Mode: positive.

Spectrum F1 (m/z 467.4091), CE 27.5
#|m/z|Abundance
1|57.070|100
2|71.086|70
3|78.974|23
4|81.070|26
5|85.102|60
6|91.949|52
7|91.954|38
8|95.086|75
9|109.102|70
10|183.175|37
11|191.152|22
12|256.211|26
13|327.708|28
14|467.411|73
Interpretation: Tentative composition C29H55O4+. Estimated probability 0.79. Retention time: 18.0 min.
Annotated peaks: 467.411: C29H55O4+ precursor; 183.175: C12H23O+; 109.102: C8H13+; 95.086: C7H11+; 85.102: C6H13+; 81.070: C6H9+; 71.086: C5H11+; 57.070: C4H9+

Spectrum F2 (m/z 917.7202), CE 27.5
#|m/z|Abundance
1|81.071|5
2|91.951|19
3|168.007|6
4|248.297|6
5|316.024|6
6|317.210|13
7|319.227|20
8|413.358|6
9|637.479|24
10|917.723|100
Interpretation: Likely formula C57H98O7 ([M+Na]+, ion C57H98NaO7+). Estimated probability 0.72. Retention time: 18.0 min.
Annotated peaks: 917.723: C57H98NaO7+ precursor; 637.479: C39H66NaO5+; 81.071: C6H9+

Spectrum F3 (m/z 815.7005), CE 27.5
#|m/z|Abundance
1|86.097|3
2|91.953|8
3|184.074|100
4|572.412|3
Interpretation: Likely formula C47H95N2O6P ([M+H]+, ion C47H96N2O6P+). Estimated probability 0.88. Retention time: 18.0 min.
Annotated peaks: 184.074: C5H15NO4P+

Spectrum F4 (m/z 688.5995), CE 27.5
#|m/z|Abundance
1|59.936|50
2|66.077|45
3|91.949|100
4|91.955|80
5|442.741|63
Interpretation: Composition C42H83KNO3+; not identified further. This ion alone may not settle the call. Some main peaks are unassigned, so the spectrum may be mixed. Retention time: 18.0 min.

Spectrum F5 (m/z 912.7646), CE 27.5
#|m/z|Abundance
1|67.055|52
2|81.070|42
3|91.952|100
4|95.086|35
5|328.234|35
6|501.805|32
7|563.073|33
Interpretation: Composition C57H102NO7+; not identified further. This scan alone may not settle the call. Some main peaks are unassigned, so the spectrum may be mixed. Retention time: 18.0 min.

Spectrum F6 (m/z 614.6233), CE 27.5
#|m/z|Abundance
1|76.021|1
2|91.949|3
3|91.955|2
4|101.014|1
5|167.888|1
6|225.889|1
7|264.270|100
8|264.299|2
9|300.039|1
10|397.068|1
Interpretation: Likely formula C42H83NO3 ([M+H-2H2O]+, ion C42H80NO+). This scan alone may not settle the call. Estimated probability 0.78. Retention time: 18.0 min.
Annotated peaks: 264.270: C18H34N+

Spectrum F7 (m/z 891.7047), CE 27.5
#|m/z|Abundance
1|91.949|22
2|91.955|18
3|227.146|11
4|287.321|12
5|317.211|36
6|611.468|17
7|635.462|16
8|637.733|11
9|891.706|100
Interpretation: Composition C55H96NaO7+; not identified further. This scan alone may not settle the call. Retention time: 18.0 min.

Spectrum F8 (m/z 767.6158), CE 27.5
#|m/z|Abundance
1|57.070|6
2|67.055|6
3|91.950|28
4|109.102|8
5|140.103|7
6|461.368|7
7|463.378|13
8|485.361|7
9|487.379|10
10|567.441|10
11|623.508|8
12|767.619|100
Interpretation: Composition C47H84NaO6+; not identified further. This scan alone may not settle the call. Estimated probability 0.93. Retention time: 18.1 min.
Annotated peaks: 767.619: C47H84NaO6+ precursor; 623.508: C39H68NaO4+ loss of C8H16O2; 567.441: C35H60NaO4+; 461.368: C29H49O4+; 109.102: C8H13+; 67.055: C5H7+; 57.070: C4H9+

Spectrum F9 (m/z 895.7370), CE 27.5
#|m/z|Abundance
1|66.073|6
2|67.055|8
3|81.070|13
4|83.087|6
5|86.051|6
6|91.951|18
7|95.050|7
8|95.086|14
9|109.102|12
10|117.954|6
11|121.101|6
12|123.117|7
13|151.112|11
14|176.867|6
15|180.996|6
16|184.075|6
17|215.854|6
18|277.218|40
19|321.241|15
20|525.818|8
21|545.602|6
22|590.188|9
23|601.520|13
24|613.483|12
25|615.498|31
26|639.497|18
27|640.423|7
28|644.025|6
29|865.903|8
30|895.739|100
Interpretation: Tentative composition C55H100NaO7+. Retention time: 18.1 min.
Annotated peaks: 895.739: C55H100NaO7+ precursor; 639.497: C39H68NaO5+; 545.602: C39H77+; 277.218: C18H29O2+; 151.112: C10H15O+; 123.117: C9H15+; 121.101: C9H13+; 109.102: C8H13+; 95.086: C7H11+; 95.050: C6H7O+; 83.087: C6H11+; 81.070: C6H9+; 67.055: C5H7+

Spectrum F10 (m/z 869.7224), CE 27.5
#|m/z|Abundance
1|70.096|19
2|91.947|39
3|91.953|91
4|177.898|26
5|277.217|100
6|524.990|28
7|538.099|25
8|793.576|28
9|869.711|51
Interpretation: Tentative composition C55H97O7+. This ion alone may not settle the call. Some main peaks are unassigned, so the spectrum may be mixed. Retention time: 18.1 min.

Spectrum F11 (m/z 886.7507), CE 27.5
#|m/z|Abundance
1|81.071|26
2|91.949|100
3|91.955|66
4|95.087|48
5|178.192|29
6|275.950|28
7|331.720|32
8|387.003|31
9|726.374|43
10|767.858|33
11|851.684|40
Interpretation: Tentative composition C55H100NO7+. This ion alone may not settle the call. Some main peaks are unassigned, so the spectrum may be mixed. Retention time: 18.1 min.

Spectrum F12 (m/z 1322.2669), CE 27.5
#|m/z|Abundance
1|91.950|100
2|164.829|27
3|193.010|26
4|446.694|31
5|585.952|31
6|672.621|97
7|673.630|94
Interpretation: Tentative composition C84H166N2NaO6+. This ion alone may not settle the call. Some main peaks are unassigned, so the spectrum may be mixed. Retention time: 18.1 min.

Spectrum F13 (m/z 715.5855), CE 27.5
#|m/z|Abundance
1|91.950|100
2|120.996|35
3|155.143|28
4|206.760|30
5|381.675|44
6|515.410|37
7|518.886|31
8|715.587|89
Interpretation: Tentative composition C43H80NaO6+. This scan alone may not settle the call. Some main peaks are unassigned, so the spectrum may be mixed. Retention time: 18.1 min.

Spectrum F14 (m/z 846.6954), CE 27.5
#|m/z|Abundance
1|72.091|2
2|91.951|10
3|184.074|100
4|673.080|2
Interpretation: Likely the lipid PC 40:0 (C48H96NO8P, [M+H]+). Estimated probability 0.86. Retention time: 18.1 min.
Annotated peaks: 184.074: C5H15NO4P+

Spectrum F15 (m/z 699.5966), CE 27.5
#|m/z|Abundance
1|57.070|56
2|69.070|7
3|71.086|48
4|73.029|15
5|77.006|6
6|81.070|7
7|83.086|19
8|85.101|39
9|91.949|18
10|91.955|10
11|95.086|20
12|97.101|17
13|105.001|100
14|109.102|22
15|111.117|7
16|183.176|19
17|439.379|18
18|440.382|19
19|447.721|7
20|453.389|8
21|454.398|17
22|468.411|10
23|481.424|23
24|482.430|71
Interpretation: Likely formula C42H82O5S ([M+H]+, ion C42H83O5S+). This scan alone may not settle the call. Estimated probability 0.82. Retention time: 18.2 min.
Annotated peaks: 481.424: C30H57O4+; 439.379: C27H51O4+; 183.176: C12H23O+; 111.117: C8H15+; 109.102: C8H13+; 105.001: C3H5O2S+; 97.101: C7H13+; 95.086: C7H11+; 85.101: C6H13+; 83.086: C6H11+; 81.070: C6H9+; 77.006: C2H5OS+; 73.029: C3H5O2+; 71.086: C5H11+; 69.070: C5H9+; 57.070: C4H9+
Possible structures for C42H82O5S [M+H]+ (probability): 0.30 octadecyl 3-(3-octadecoxy-3-oxopropyl)sulfinylpropanoate, CCCCCCCCCCCCCCCCCCOC(=O)CCS(=O)CCC(=O)OCCCCCCCCCCCCCCCCCC; 0.03 CC(C)CCCCCCCCCCCCCCCOC(=O)CC[S+]([O-])CCC(=O)OCCCCCCCCCCCCCCCC(C)C (in silico); 0.67 something else

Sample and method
Instrument: Thermo Q Exactive Orbitrap
Study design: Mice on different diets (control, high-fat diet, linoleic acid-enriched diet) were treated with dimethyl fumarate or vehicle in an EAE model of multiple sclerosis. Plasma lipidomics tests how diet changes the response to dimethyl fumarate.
Sample metadata: run type: pooled QC; chromatography: Reversed phase; Thermo Acclaim C30 (150 x 2.1mm,3um); material: Blood (plasma)
Study: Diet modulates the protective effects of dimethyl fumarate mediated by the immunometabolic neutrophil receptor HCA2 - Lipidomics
